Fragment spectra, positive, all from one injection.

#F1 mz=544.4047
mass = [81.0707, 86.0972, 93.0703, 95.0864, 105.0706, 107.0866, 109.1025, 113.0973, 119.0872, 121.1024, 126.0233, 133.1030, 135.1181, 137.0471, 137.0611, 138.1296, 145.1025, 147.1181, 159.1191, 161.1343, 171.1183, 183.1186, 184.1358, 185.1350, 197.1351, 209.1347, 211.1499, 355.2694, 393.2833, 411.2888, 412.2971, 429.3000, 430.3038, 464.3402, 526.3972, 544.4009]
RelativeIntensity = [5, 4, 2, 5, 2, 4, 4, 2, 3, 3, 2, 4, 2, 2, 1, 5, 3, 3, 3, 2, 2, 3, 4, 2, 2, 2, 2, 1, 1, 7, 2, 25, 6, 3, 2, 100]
Fragments with one fitting formula: 107.0866 C8H11+, 105.0706 C8H9+, 95.0864 C7H11+, 93.0703 C7H9+, 86.0972 C5H12N+, 81.0707 C6H9+. Observed at 240 s.

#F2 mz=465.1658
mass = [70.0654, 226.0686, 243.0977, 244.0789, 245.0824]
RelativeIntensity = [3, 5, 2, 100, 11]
Tentative composition C16H30N2NaO12+. Estimated probability 0.81. Observed at 24 s.
Peaks:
  244.0789 = C8H15NNaO6+
  226.0686 = C8H13NNaO5+

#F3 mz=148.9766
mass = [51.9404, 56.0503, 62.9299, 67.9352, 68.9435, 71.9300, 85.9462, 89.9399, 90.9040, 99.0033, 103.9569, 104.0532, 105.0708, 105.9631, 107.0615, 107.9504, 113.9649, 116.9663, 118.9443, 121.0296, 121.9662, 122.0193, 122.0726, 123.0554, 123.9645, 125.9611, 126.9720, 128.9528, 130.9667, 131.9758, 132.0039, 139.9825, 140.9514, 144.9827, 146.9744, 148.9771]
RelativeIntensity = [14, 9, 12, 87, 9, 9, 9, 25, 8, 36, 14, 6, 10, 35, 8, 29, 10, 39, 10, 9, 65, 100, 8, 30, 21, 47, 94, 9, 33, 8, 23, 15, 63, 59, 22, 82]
Reads as inorganic or metal-containing ion. Estimated probability 0.80. Observed at 496 s.

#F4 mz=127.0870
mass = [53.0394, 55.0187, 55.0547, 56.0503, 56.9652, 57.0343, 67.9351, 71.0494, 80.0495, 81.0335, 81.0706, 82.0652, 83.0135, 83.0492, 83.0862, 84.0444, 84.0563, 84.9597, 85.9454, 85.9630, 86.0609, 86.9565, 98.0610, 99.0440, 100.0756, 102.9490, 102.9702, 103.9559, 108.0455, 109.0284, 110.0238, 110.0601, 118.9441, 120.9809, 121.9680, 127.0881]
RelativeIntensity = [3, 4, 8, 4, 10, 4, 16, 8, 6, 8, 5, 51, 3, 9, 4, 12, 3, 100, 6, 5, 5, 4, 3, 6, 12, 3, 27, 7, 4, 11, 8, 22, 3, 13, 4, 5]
Likely formula C6H10N2O ([M+H]+, ion C6H11N2O+). Observed at 536 s.

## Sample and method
Species: Mus musculus
MS platform: Q-Exactive
Preparation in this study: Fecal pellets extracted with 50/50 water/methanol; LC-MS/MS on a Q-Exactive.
Material: feces
Extract: 50/50 water/methanol
Genotype: LDLR knockout
Medium: high-fat diet
Latitude and longitude as deposited: 32.84 N, 117.26 W
Dose: 6 weeks
Setting: In chamber
Treatment: intermittent hypoxia (IHH)
Cage: 6
Time: collection 9
Title: Mouse Fecal Metabolites
